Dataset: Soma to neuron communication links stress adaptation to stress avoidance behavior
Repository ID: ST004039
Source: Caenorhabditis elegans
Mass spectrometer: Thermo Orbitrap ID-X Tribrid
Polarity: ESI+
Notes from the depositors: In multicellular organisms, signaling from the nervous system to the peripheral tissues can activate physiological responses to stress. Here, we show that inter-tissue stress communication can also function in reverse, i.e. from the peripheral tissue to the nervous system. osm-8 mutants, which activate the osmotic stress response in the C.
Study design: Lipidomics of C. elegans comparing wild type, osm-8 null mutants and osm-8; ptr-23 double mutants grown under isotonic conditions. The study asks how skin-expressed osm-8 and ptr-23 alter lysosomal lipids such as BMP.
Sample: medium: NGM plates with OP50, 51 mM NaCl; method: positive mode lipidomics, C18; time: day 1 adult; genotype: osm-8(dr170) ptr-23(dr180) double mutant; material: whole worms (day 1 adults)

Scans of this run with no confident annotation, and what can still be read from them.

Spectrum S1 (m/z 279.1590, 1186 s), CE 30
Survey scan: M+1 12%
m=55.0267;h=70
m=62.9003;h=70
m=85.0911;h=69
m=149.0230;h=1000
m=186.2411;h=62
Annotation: Best ion formula, uncertain: C16H23O4+. Class: Benzene and substituted derivatives. Confidence 0.89.
Structure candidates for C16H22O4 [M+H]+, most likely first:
  Dibutyl phthalate, CCCCOC(=O)c1ccccc1C(=O)OCCCC (0.26)
  Diisobutyl phthalate, CC(C)COC(=O)c1ccccc1C(=O)OCC(C)C (0.04)
  Octyl hydrogen phthalate, CCCCCCCCOC(=O)c1ccccc1C(=O)O (0.04)
  something else (0.66)

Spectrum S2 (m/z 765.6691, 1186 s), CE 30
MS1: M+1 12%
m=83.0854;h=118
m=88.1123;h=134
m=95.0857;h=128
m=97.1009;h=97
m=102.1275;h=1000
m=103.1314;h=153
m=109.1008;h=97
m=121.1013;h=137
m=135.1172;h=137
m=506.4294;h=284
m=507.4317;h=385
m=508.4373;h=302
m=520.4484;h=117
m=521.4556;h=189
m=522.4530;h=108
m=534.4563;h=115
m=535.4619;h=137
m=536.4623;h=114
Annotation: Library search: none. Formula: undetermined. Small ions: 121.1013 C9H13+, 102.1275 C6H16N+, 95.0857 C7H11+, 88.1123 C5H14N+, 83.0854 C6H11+.

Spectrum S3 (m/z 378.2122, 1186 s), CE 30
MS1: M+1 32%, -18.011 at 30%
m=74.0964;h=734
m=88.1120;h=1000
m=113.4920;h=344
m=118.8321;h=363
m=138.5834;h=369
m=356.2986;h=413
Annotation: Best ion formula, uncertain: C17H32NO8+. This scan alone may not settle the call. Confidence 0.77.

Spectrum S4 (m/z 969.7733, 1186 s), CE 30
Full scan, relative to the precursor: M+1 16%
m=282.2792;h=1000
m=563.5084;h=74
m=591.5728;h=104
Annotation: Best ion formula, uncertain: C63H102NO6+. The selected precursor is its M+1 isotope peak. Confidence 0.86.

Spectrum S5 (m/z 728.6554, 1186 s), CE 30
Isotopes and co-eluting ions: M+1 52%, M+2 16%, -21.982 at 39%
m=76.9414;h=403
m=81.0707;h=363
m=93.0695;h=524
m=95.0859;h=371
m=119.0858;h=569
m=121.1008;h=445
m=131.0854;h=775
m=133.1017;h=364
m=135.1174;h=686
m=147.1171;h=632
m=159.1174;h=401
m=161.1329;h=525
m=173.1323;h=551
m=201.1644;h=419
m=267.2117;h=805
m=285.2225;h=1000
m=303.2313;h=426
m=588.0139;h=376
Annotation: Best ion formula, uncertain: C47H86NO4+. This scan alone may not settle the call. Confidence 0.76.

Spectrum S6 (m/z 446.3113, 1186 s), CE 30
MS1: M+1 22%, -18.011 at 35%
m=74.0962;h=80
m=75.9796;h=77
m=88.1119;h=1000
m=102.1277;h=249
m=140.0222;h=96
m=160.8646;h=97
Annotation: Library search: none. Ranked ion formulas (unconfirmed): C23H44NO7+, score 0.60. If C23H44NO7+: fragment formulas: 102.1277 C6H16N+, 88.1119 C5H14N+.

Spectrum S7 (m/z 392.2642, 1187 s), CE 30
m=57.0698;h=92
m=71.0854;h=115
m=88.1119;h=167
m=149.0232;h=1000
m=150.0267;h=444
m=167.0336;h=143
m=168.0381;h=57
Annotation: Best ion formula, uncertain: C19H38NO7+. Another ion of the same compound would help confirm this. Confidence 0.65. The spectrum may be mixed.

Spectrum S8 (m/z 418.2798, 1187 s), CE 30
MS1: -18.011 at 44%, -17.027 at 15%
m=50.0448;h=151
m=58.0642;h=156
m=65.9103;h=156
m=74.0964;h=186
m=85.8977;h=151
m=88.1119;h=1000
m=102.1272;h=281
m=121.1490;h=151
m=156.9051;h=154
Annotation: Best ion formula, uncertain: C21H40NO7+. This scan alone may not settle the call. Confidence 0.83.

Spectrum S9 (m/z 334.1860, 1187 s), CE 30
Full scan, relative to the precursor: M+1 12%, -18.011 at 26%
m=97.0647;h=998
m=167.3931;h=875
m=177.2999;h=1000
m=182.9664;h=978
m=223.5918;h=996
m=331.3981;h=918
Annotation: Best ion formula, uncertain: C15H28NO7+. This scan alone may not settle the call. Much of the strong signal is not assigned to this ion.

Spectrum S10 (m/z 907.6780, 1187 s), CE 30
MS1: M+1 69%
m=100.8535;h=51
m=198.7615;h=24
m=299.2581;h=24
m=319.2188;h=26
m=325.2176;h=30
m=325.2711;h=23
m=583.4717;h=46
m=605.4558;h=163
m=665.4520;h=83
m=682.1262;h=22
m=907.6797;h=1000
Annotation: Best ion formula, uncertain: C58H92NaO6+. Confidence 0.55.

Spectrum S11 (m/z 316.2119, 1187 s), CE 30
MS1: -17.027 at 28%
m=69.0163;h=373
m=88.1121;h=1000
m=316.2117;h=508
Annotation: Best ion formula, uncertain: C16H30NO5+. This scan alone may not settle the call. Confidence 0.88.

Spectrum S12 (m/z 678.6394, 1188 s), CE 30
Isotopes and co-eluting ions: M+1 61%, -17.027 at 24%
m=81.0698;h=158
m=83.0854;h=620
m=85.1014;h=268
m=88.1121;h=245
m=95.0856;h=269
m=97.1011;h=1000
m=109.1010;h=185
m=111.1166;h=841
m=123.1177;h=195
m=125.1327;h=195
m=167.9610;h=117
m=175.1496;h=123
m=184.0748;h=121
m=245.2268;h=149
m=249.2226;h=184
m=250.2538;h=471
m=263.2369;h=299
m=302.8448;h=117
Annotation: Best ion formula, uncertain: C43H84NO4+. Confidence 0.55.

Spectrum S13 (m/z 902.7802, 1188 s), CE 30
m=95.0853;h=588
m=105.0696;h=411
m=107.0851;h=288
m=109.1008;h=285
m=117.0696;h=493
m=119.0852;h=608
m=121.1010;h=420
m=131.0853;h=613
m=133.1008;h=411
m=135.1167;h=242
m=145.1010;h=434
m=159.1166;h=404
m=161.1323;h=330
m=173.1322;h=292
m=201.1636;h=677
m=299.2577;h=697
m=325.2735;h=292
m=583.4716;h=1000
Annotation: The ion is C56H104NO7+. Class: Glycerolipids. This scan alone may not settle the call. Confidence 0.97. The spectrum may be mixed.

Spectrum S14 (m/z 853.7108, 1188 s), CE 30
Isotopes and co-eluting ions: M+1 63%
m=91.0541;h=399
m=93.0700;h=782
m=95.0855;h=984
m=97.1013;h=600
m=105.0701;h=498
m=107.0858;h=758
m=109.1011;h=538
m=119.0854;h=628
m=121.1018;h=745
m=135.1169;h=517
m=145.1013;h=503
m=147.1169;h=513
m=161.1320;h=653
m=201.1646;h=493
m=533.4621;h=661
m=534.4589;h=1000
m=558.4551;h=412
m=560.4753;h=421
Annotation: Best ion formula, uncertain: C54H94NO6+. The selected precursor is its M+1 isotope peak. Confidence 0.74.

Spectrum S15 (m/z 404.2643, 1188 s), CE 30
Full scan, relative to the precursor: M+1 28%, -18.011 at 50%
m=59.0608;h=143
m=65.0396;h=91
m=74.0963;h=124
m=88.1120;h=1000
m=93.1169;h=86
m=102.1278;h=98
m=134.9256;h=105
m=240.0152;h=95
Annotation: Best ion formula, uncertain: C20H38NO7+. This scan alone may not settle the call. Confidence 0.83.

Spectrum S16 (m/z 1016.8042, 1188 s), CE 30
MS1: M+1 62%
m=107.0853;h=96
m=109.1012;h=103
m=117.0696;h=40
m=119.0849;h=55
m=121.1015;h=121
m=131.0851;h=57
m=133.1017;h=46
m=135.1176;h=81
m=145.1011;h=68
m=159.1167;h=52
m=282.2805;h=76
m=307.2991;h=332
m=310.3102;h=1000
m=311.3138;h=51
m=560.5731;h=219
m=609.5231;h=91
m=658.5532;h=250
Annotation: Assigned ions: 658.5532 C38H77NO5P+, 310.3102 C20H40NO+, 307.2991 C21H39O+, 121.1015 C9H13+. Best ion formula, uncertain: C61H111NO8P+. Confidence 0.61.
Structure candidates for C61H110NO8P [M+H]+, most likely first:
  CCC=CCC=CCC=CCC=CCC=CCCCC(=O)OC(COCCCCCCCCCCCCC=CCCCC)COP(=O)(O)OCCNC(=O)CCCCCCCCCCCCCCCCC (0.18)
  CCC=CCC=CCC=CCC=CCC=CCC=CCCC(=O)OC(COCCCCCCCCCCCCCCCC)COP(=O)(O)OCCNC(=O)CCCCCCCCCCCCCCCCC (0.04)
  something else (0.78)

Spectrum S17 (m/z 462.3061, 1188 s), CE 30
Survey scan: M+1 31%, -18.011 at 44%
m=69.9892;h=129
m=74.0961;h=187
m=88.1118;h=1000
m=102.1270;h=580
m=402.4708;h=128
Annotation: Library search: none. Formula: undetermined. Small ions: 88.1118 C5H14N+, 74.0961 C4H12N+.

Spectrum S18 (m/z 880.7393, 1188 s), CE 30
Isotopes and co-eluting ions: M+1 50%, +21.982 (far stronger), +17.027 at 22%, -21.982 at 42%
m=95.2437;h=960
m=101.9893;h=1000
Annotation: Best ion formula, uncertain: C56H98NO6+. This scan alone may not settle the call. Much of the strong signal is not assigned to this ion.

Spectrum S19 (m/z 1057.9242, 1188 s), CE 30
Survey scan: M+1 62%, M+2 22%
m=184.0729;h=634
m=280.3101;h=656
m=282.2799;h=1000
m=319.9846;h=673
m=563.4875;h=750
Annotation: Best ion formula, uncertain: C62H126N2O8P+. This scan alone may not settle the call.

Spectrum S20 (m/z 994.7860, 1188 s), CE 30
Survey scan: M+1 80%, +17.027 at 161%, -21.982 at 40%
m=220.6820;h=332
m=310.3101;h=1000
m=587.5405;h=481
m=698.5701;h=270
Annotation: Best ion formula, uncertain: C65H104NO6+. Confidence 0.68.

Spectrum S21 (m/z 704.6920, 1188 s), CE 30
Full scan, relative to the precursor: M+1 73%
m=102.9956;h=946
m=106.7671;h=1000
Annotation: Best ion formula, uncertain: C46H90NO3+. This scan alone may not settle the call. Much of the strong signal is not assigned to this ion.

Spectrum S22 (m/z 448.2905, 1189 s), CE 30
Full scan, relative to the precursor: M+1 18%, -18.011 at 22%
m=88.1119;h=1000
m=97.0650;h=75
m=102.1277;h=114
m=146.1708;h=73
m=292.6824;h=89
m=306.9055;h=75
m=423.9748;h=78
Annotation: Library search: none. Ranked ion formulas (unconfirmed): C22H42NO8+, score 0.70. Small ions: 102.1277 C6H16N+, 97.0650 C6H9O+, 88.1119 C5H14N+.

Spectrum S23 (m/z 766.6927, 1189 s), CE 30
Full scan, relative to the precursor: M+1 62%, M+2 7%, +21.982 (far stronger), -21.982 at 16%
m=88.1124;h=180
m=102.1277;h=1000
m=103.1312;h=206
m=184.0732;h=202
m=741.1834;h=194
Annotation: Best ion formula, uncertain: C47H92NO6+. This scan alone may not settle the call. Confidence 0.83.

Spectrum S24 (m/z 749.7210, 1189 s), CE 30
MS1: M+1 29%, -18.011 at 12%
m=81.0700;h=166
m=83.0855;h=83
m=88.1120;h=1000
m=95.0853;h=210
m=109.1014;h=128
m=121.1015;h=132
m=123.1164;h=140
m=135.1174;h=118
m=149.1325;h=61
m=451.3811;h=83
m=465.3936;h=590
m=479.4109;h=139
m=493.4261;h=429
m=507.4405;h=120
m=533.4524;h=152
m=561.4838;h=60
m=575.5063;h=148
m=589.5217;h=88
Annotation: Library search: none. Formula: undetermined. Small ions: 123.1164 C9H15+, 109.1014 C8H13+, 95.0853 C7H11+, 88.1120 C5H14N+, 81.0700 C6H9+.

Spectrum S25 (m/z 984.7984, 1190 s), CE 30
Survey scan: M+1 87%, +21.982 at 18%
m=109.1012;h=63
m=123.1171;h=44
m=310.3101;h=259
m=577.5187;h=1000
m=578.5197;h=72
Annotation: Peaks explained: 577.5187 C37H69O4+, 310.3101 C20H40NO+, 123.1171 C9H15+, 109.1012 C8H13+. Tentatively CCCCCCCCC=CCCCCCCCCCCCCCC(=O)OC(COC(=O)CCCCCCCCC)COP(=O)(O)OCCNC(=O)CCCCCCCCCCCCCCCCC or a related isomer (C57H110NO9P, [M+H]+). Class: Glycerophospholipids. Confidence 0.52.
Structure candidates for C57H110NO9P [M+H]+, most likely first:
  CCCCCCCCC=CCCCCCCCC(=O)OC(COC(=O)CCCCCCCCCCCCCCC)COP(=O)(O)OCCNC(=O)CCCCCCCCCCCCCCCCC (0.30)
  CCCCCCC=CCCCCCCCCCC(=O)OCC(COP(=O)(O)OCCNC(=O)CCCCCCCCCCCCCCCCC)OC(=O)CCCCCCCCCCCCCCC (0.17)
  CCCCCCCCC=CCCCCCCCCCCCCCCCC(=O)OC(COC(=O)CCCCCCC)COP(=O)(O)OCCNC(=O)CCCCCCCCCCCCCCCCC (0.04)
  CCCCCCCCC=CCCCCCCCCCCCCCC(=O)OC(COC(=O)CCCCCCCCC)COP(=O)(O)OCCNC(=O)CCCCCCCCCCCCCCCCC (0.04)
  something else (0.45)
